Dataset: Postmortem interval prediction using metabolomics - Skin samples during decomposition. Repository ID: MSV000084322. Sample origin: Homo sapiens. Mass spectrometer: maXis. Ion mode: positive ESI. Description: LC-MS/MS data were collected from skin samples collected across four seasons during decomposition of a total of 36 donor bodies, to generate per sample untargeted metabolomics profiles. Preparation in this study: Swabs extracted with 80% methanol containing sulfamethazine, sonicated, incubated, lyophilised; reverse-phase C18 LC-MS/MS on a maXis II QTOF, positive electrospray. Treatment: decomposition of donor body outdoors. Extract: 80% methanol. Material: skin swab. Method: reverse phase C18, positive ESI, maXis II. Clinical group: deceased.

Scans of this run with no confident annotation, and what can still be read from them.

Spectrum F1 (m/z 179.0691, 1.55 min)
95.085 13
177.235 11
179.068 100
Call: Best ion formula, uncertain: C8H12NaO3+. This ion alone may not settle the call. Confidence 0.74.

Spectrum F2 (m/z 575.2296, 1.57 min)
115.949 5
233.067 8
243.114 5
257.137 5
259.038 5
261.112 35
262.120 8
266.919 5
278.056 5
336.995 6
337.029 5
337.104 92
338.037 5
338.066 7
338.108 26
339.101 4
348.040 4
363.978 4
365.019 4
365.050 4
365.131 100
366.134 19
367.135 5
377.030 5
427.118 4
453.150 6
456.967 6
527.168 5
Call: Best ion formula, uncertain: C31H36NaO9+. A better scan would help confirm this.

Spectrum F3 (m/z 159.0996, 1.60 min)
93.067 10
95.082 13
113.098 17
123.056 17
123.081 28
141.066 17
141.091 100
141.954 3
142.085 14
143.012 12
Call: Neutral losses: H2O to 141.091. Best ion formula, uncertain: C8H15O3+. Confidence 0.73.

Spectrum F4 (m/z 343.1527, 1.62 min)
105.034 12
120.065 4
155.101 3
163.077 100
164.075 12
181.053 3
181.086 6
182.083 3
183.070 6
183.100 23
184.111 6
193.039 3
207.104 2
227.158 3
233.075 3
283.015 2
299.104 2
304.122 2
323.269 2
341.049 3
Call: Main product ions: 181.086 C10H13O3+, 163.077 C10H11O2+, 105.034 C7H5O+. [M+H]+ of C20H22O5; best candidate, uncertain: Di(propylene glycol) dibenzoate, CC(COCC(C)OC(=O)c1ccccc1)OC(=O)c1ccccc1. Confidence 0.55.
Chance of each structure for C20H22O5 [M+H]+: Di(propylene glycol) dibenzoate, CC(COCC(C)OC(=O)c1ccccc1)OC(=O)c1ccccc1, p=55%; 2-(2-benzoyloxypropoxy)propyl benzoate, CC(COC(=O)c1ccccc1)OCC(C)OC(=O)c1ccccc1, p=20%; 3-(3-benzoyloxypropoxy)propyl benzoate, O=C(OCCCOCCCOC(=O)c1ccccc1)c1ccccc1, p=6%; 2-(1-benzoyloxypropan-2-yloxy)propyl benzoate, CC(COC(=O)c1ccccc1)OC(C)COC(=O)c1ccccc1, p=6%; not listed, p=13%

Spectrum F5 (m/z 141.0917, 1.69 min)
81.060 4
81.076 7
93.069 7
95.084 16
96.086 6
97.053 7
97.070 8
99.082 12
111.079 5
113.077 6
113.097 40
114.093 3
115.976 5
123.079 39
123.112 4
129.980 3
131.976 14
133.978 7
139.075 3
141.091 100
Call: Neutral losses: CO to 113.097, C2H2O to 99.082. Fragments: 123.079 C8H11O+, 113.097 C7H13O+. Ion C8H13O2+, likely [M+H]+ of C8H12O2; structure open. Confidence 0.72.
Chance of each structure for C8H12O2 [M+H]+: 3-ethyl-2-hydroxy-4-methylcyclopent-2-en-1-one, CCC1=C(O)C(=O)CC1C, p=7%; 5-ethenyl-3,5-dimethyloxolan-2-one, C=CC1(C)CC(C)C(=O)O1, p=5%; 3-hydroxy-5-methylcyclohex-2-ene-1-carbaldehyde, CC1CC(O)=CC(C=O)C1, p=3%; not listed, p=85%

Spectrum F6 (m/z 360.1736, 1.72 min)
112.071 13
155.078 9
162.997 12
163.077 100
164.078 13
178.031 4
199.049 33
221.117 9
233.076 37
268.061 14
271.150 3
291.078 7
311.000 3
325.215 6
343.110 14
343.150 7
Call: Tentative formulas, best first: C19H26N3O2S+, score 0.69. Top candidate: [M+H]+ of C19H25N3O2S. If C19H26N3O2S+: peaks explained: 343.150 C19H23N2O2S+, 233.076 C12H13N2OS+, 199.049 C11H7N2O2+. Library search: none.

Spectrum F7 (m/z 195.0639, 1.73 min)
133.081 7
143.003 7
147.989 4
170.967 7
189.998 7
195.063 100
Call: Best ion formula, uncertain: C8H12NaO4+. A better scan would help confirm this.

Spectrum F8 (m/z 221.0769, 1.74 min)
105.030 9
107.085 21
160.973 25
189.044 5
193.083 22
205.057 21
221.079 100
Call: Neutral losses: CO to 193.083. Best ion formula, uncertain: C10H14NaO4+. This ion alone may not settle the call. Confidence 0.70.

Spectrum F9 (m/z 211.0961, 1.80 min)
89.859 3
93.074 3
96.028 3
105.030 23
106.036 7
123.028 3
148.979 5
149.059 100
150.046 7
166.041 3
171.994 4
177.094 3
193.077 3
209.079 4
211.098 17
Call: Likely 2-(2-Hydroxyethoxy)ethyl benzoate, O=C(OCCOCCO)c1ccccc1 (C11H14O4, [M+H]+). Likely class: Benzene and substituted derivatives. A better scan would help confirm this. Confidence 0.76.
Chance of each structure for C11H14O4 [M+H]+: 2-(2-Hydroxyethoxy)ethyl benzoate, O=C(OCCOCCO)c1ccccc1, p=76%; not listed, p=24%

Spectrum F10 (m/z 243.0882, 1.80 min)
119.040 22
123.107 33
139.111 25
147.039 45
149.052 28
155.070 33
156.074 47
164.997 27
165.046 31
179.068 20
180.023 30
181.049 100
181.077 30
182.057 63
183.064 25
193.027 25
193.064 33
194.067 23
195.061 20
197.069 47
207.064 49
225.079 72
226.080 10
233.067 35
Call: Neutral losses: H2O to 225.079. Tentative formulas, best first: C12H11N4O2+, score 0.20. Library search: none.

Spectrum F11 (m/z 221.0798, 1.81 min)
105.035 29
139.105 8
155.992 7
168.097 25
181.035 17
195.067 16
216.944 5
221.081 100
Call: Best ion formula, uncertain: C10H14NaO4+. This ion alone may not settle the call.

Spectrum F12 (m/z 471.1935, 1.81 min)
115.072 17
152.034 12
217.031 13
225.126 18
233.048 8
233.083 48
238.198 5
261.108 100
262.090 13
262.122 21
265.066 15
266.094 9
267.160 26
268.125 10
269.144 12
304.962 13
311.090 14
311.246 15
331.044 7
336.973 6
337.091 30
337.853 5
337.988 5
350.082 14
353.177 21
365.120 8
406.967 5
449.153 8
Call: Best ion formula, uncertain: C24H32NaO8+. A better scan would help confirm this. Confidence 0.73.

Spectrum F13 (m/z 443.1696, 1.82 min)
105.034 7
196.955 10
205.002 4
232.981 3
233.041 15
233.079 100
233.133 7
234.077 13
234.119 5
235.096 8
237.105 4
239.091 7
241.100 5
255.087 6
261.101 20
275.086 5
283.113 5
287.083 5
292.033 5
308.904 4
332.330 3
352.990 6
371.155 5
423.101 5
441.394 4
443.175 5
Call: Best ion formula, uncertain: C22H28NaO8+. A better scan would help confirm this. Confidence 0.85.

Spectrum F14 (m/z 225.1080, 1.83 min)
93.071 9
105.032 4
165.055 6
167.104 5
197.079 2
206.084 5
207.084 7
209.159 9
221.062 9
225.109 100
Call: Neutral losses: C2H4 to 197.079. Low-mass fragments fit 93.071 C7H9+. No confident formula. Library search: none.

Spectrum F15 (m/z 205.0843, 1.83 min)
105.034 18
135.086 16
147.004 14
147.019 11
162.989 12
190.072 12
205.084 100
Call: Best ion formula, uncertain: C12H13O3+. A better scan would help confirm this.

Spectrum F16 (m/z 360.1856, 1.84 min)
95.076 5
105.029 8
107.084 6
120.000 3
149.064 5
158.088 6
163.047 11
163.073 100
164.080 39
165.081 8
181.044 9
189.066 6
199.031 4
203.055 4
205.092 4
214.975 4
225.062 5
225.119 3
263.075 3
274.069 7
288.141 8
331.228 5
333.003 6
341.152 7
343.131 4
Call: Best ion formula, uncertain: C13H30NO10+. The call may need more than this one scan. Some main peaks are unassigned, so the spectrum may be mixed.

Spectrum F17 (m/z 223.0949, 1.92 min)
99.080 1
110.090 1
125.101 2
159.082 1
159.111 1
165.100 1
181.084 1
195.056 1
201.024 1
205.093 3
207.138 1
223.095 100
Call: Neutral losses: C2H2O to 181.084. Best ion formula, uncertain: C10H16NaO4+. A better scan would help confirm this.

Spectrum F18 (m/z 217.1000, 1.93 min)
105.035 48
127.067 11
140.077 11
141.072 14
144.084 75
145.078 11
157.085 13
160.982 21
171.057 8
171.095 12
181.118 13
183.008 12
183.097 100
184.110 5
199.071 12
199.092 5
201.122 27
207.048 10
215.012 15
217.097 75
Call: Neutral losses: CH2O2 to 171.095. Tentative formulas, best first: C9H17N2O2S+, score 0.70. Top candidate: [M+H]+ of C9H16N2O2S. If C9H17N2O2S+: assigned ions: 171.095 C8H15N2S+, 144.084 C7H14NS+, 141.072 C8H13S+, 105.035 C7H5O+. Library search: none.

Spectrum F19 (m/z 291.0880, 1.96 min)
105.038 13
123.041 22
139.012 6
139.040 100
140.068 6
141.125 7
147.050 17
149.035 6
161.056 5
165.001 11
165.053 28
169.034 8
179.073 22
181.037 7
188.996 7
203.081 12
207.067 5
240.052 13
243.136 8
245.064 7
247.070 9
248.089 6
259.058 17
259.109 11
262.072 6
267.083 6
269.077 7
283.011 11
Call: Fragments: 259.058 C14H11O5+, 165.053 C9H9O3+, 139.040 C7H7O3+. Ion C15H15O6+, likely [M+H]+ of C15H14O6; structure open. Likely class: Flavonoids. Confidence 0.87.
Chance of each structure for C15H14O6 [M+H]+: epicatechin, Oc1cc(O)c2c(c1)OC(c1ccc(O)c(O)c1)C(O)C2, p=25%; 3`,4,4`,5,7-Pentahydroxyflavan, Oc1cc(O)c2c(c1)OC(c1ccc(O)c(O)c1)CC2O, p=7%; not listed, p=68%
